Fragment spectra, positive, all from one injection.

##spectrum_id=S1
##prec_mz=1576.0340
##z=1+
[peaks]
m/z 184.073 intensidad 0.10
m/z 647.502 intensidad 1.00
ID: The ion is C90H149N2O16P2+. This ion alone may not settle the call. Some main peaks are unassigned, so the spectrum may be mixed. It comes off at 7.8 min. Collision energy 25.

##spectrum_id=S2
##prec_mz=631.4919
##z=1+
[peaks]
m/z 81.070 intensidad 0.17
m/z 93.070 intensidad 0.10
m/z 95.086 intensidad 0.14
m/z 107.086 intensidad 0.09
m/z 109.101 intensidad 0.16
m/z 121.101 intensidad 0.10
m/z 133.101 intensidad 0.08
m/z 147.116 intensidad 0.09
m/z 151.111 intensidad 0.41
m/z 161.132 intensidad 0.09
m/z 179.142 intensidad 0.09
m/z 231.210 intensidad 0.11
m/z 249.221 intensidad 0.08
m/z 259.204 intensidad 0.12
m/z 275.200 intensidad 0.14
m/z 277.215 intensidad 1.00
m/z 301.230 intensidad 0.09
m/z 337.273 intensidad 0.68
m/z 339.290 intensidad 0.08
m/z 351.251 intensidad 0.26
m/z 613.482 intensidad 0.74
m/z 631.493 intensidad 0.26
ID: The ion is C39H67O6+. It comes off at 7.1 min. Collision energy 25.

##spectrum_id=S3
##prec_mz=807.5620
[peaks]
m/z 86.097 intensidad 0.05 C5H12N+
m/z 184.073 intensidad 1.00 C5H15NO4P+
m/z 185.076 intensidad 0.29
m/z 186.077 intensidad 0.19 C8H12NO4+
m/z 807.565 intensidad 0.07 C45H80N2O8P+ precursor
ID: Tentative composition C45H80N2O8P+. This ion alone may not settle the call. It comes off at 7.4 min. Collision energy 25.

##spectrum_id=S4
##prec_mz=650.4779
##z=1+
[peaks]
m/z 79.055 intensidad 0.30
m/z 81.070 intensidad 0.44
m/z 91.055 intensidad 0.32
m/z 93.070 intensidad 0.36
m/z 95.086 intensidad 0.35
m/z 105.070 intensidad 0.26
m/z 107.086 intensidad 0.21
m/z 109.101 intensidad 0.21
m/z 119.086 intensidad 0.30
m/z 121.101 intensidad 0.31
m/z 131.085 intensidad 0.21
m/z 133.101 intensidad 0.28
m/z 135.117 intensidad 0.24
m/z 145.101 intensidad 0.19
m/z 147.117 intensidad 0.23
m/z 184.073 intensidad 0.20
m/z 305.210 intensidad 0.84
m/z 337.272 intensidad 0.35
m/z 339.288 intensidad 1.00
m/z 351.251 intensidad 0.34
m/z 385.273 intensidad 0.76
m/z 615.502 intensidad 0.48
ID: By mass alone: 147.117 C11H15+, 145.101 C11H13+, 135.117 C10H15+, 133.101 C10H13+, 131.085 C10H11+, 121.101 C9H13+, 119.086 C9H11+, 109.101 C8H13+, 107.086 C8H11+, 105.070 C8H9+, 95.086 C7H11+, 93.070 C7H9+, 91.055 C7H7+, 81.070 C6H9+, 79.055 C6H7+. It comes off at 7.3 min. Collision energy 25.

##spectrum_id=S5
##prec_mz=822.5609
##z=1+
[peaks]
m/z 86.097 intensidad 0.05 C5H12N+
m/z 184.073 intensidad 1.00 C5H15NO4P+
m/z 822.562 intensidad 0.11 C46H81NO9P+ precursor
ID: Likely formula C46H80NO9P ([M+H]+, ion C46H81NO9P+). Likely class: Glycerophospholipids. It comes off at 7.2 min. Collision energy 25.

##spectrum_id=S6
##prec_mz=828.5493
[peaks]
m/z 86.097 intensidad 0.20 C5H12N+
m/z 146.981 intensidad 0.32 C2H5NaO4P+
m/z 184.073 intensidad 0.87
m/z 337.273 intensidad 0.05
m/z 623.502 intensidad 0.08
m/z 645.484 intensidad 1.00
m/z 769.477 intensidad 0.37 C43H71NaO8P+ loss of C3H9N
m/z 828.550 intensidad 0.34 C46H80NNaO8P+ precursor
ID: Tentative composition C46H80NNaO8P+. Likely class: Glycerophospholipids. It comes off at 7.9 min. Collision energy 25.

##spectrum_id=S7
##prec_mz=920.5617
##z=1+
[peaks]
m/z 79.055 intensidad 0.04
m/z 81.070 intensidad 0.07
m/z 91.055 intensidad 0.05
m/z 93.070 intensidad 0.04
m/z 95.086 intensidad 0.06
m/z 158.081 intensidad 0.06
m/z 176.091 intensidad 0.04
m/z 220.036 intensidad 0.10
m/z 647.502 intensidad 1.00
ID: By mass alone: 95.086 C7H11+, 91.055 C7H7+, 81.070 C6H9+. It comes off at 7.6 min. Collision energy 25.

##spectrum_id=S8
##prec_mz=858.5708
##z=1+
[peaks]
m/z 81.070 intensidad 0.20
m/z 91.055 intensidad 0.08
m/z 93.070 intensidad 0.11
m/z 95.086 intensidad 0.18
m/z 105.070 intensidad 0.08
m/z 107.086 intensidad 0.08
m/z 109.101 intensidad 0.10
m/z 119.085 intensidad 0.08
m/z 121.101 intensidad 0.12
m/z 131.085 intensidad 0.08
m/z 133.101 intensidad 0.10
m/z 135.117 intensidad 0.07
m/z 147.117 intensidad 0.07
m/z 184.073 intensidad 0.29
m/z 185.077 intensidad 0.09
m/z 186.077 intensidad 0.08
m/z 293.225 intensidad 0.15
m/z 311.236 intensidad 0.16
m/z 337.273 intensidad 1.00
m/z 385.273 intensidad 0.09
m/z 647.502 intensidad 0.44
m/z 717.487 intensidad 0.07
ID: By mass alone: 147.117 C11H15+, 135.117 C10H15+, 133.101 C10H13+, 131.085 C10H11+, 121.101 C9H13+, 119.085 C9H11+, 109.101 C8H13+, 107.086 C8H11+, 105.070 C8H9+, 95.086 C7H11+, 93.070 C7H9+, 91.055 C7H7+, 81.070 C6H9+. It comes off at 7.3 min. Collision energy 25.

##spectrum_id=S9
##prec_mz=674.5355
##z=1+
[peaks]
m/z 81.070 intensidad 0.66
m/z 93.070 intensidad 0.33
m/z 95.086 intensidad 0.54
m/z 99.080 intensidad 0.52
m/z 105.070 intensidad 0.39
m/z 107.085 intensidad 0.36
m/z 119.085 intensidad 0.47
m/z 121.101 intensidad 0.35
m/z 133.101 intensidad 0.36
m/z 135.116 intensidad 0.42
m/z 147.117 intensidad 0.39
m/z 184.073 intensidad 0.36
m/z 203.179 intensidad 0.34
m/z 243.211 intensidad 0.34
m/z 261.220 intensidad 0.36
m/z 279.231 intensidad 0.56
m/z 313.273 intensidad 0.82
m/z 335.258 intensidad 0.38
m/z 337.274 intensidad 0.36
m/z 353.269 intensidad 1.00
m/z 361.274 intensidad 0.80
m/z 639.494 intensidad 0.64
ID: By mass alone: 147.117 C11H15+, 133.101 C10H13+, 121.101 C9H13+, 119.085 C9H11+, 107.085 C8H11+, 105.070 C8H9+, 99.080 C6H11O+, 95.086 C7H11+, 93.070 C7H9+, 81.070 C6H9+. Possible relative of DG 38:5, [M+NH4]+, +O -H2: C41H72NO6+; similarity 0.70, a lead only. It comes off at 7.4 min. Collision energy 25.

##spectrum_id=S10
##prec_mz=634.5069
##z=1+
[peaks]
m/z 81.070 intensidad 0.06 C6H9+
m/z 95.086 intensidad 0.07 C7H11+
m/z 109.101 intensidad 0.05 C8H13+
m/z 124.006 intensidad 0.17 C2H6NO3S+
m/z 184.072 intensidad 0.05
m/z 337.273 intensidad 0.06 C21H37O3+
m/z 348.256 intensidad 1.00 C18H38NO3S+
m/z 366.266 intensidad 0.95 C18H40NO4S+
m/z 598.486 intensidad 0.24 C35H68NO4S+ loss of 2 H2O
m/z 599.502 intensidad 0.05
m/z 616.496 intensidad 0.38 C35H70NO5S+ loss of H2O
m/z 634.503 intensidad 0.09 C35H72NO6S+ precursor
ID: Tentative composition C35H72NO6S+. Likely class: Fatty Acyls. It comes off at 7.3 min. Collision energy 25.

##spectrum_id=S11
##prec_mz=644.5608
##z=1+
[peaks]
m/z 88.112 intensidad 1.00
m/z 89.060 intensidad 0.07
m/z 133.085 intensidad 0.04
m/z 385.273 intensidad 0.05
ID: By mass alone: 89.060 C4H9O2+, 88.112 C5H14N+. Candidate ion formulas, none certain: C41H74NO4+ 0.68. It comes off at 7.4 min. Collision energy 25.

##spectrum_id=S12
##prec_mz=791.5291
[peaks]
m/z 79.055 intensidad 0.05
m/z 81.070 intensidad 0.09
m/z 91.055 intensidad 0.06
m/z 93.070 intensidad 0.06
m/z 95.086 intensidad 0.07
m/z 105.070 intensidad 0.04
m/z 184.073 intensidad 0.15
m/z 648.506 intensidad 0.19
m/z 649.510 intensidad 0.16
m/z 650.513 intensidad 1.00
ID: Neutral losses: C2H8NO4P to 650.513. By mass alone: 95.086 C7H11+, 93.070 C7H9+, 91.055 C7H7+, 81.070 C6H9+. It comes off at 7.8 min. Collision energy 25.

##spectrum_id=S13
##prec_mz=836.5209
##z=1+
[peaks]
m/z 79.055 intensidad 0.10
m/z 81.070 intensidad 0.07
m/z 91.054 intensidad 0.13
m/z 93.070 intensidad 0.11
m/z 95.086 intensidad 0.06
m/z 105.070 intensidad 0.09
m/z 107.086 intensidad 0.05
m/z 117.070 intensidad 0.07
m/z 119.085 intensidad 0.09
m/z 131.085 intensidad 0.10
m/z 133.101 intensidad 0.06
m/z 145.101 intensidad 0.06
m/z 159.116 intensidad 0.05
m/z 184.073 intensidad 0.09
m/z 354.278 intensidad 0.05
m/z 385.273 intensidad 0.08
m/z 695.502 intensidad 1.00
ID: The ion is C49H75NO8P+. It comes off at 7.2 min. Collision energy 25.

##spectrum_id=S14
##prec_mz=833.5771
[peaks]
m/z 86.097 intensidad 0.05 C5H12N+
m/z 184.073 intensidad 1.00 C5H15NO4P+
m/z 185.076 intensidad 0.31
m/z 186.077 intensidad 0.21
m/z 833.578 intensidad 0.06 C47H82N2O8P+ precursor
ID: Tentative composition C47H82N2O8P+. It comes off at 7.6 min. Collision energy 25.

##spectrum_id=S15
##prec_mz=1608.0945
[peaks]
m/z 86.097 intensidad 0.05 C5H12N+
m/z 184.073 intensidad 1.00 C5H15NO4P+
m/z 804.552 intensidad 0.22
ID: [2M+H]+ of PC 38:7, C46H78NO8P. This ion alone may not settle the call. It comes off at 7.7 min. Collision energy 25.

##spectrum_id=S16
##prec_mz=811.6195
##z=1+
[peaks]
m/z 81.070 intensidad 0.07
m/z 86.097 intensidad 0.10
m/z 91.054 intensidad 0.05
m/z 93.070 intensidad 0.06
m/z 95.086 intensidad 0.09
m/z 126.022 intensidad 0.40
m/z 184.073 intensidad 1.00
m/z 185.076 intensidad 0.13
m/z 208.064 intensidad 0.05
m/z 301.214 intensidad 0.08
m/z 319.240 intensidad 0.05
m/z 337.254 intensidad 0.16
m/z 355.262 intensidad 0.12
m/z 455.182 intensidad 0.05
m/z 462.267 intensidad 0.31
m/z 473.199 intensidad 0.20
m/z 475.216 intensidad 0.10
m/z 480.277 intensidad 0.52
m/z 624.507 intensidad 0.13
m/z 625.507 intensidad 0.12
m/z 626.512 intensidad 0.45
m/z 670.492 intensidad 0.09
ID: By mass alone: 95.086 C7H11+, 93.070 C7H9+, 86.097 C5H12N+, 81.070 C6H9+. It comes off at 7.3 min. Collision energy 25.

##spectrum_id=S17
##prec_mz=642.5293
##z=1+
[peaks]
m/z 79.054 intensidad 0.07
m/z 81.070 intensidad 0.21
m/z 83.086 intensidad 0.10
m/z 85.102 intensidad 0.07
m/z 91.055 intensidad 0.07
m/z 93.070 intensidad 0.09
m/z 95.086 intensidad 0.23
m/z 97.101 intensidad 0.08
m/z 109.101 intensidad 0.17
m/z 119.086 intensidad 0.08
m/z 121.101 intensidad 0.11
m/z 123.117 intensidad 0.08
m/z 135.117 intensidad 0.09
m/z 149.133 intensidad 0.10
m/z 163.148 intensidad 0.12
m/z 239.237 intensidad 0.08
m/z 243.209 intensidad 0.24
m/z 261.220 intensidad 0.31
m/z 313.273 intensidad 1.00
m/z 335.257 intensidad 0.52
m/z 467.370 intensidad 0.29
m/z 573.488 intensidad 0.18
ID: By mass alone: 163.148 C12H19+, 149.133 C11H17+, 135.117 C10H15+, 123.117 C9H15+, 121.101 C9H13+, 119.086 C9H11+, 109.101 C8H13+, 97.101 C7H13+, 95.086 C7H11+, 93.070 C7H9+, 91.055 C7H7+, 85.102 C6H13+, 83.086 C6H11+, 81.070 C6H9+, 79.054 C6H7+. It comes off at 7.7 min. Collision energy 25.

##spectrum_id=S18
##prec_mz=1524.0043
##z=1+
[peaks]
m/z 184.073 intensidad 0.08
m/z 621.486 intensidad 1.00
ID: Tentative composition C86H145N2O16P2+. This ion alone may not settle the call. Some main peaks are unassigned, so the spectrum may be mixed. It comes off at 7.6 min. Collision energy 25.

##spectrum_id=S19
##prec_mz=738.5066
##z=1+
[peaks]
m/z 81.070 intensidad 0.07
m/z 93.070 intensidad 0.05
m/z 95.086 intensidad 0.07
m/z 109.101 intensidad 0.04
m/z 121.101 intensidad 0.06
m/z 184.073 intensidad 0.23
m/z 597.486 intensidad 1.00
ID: The ion is C41H73NO8P+. It comes off at 7.5 min. Collision energy 25.

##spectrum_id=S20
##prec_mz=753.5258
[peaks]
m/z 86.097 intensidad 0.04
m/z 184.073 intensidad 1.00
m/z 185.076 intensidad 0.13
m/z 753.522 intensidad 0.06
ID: Likely the lipid PC 34:5 (C42H74NO8P, [M+H]+). What was isolated is the M+1 isotope of that ion. It comes off at 7.2 min. Collision energy 25.

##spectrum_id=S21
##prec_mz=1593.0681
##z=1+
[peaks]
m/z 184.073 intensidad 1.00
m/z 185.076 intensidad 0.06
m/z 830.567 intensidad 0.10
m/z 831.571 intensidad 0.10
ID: Likely the lipid PE 40:8 (C45H74NO8P, [2M+NH4]+). This ion alone may not settle the call. It comes off at 7.6 min. Collision energy 25.

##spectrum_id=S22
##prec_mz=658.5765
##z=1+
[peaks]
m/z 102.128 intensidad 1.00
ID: By mass alone: 102.128 C6H16N+. Candidate ion formulas, none certain: C42H76NO4+ 0.89. It comes off at 7.4 min. Collision energy 25.

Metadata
Organism: Mus musculus
MS platform: Thermo Q Exactive Plus Orbitrap
Method: positive mode, reversed phase C18
Treatment: 24 h fasting, no NAC
Material: liver
Genotype: wild type
Run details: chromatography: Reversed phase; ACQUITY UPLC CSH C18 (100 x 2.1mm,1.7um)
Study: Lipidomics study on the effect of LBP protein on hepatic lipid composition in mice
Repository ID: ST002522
